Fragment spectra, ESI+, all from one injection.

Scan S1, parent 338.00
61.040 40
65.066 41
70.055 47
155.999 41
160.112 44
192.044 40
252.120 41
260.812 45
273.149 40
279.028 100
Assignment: No confident formula. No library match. Retention 491 s. Collision energy 15.

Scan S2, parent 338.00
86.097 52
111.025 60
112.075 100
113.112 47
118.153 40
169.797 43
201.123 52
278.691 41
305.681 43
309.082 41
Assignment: No confident formula. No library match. Retention 493 s. Collision energy 15.

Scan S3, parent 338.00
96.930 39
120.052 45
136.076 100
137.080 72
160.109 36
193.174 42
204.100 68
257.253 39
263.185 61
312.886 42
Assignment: No confident formula. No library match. Retention 497 s. Collision energy 15.

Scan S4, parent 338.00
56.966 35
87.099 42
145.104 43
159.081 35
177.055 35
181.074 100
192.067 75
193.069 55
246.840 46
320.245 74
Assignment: No confident formula. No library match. Retention 516 s. Collision energy 15.

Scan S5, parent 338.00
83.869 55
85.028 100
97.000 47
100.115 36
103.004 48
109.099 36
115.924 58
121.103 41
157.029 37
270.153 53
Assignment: No confident formula. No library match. Retention 527 s. Collision energy 15.

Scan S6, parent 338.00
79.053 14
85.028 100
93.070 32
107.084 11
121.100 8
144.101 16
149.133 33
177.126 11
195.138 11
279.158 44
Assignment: No confident formula. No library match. Retention 529 s. Collision energy 15.

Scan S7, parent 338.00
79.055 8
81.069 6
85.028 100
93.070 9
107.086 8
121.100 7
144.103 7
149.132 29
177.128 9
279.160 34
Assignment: No confident formula. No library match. Retention 531 s. Collision energy 15.

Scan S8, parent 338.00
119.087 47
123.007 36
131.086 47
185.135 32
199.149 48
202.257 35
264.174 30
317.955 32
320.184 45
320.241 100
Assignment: No confident formula. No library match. Retention 548 s. Collision energy 15.

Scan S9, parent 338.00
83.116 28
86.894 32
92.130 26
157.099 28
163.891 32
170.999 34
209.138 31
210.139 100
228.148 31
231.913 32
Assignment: No confident formula. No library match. Retention 617 s. Collision energy 15.

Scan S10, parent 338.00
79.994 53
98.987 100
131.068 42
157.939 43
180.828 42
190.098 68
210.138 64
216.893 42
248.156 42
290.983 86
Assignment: No confident formula. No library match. Retention 632 s. Collision energy 15.

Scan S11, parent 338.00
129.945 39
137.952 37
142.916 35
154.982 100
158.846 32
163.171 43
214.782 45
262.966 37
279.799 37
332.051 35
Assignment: No confident formula. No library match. Retention 695 s. Collision energy 15.

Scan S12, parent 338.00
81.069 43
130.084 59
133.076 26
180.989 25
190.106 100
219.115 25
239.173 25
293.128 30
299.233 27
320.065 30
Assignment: No confident formula. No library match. Retention 802 s. Collision energy 15.

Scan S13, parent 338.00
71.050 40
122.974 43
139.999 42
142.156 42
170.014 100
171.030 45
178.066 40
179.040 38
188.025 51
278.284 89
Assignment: No confident formula. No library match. Retention 810 s. Collision energy 15.

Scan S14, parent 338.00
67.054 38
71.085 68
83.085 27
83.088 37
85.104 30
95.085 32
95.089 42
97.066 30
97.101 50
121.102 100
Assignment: No confident formula. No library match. Retention 835 s. Collision energy 15.

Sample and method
Mass spectrometer: Waters SYNAPT G2-S
